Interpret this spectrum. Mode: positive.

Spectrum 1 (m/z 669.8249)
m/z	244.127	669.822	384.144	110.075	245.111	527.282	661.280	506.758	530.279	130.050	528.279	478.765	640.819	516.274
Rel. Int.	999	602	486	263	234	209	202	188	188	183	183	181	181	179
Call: Fragments with one fitting formula: 130.050 C5H8NO3+. tR 169 s.

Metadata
Organism: Homo sapiens
Instrument: maXis
Sample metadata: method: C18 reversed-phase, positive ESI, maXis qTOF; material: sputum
Project: Cross Sectional CF Sputum Samples
Keywords: cystic fibrosis, sputum
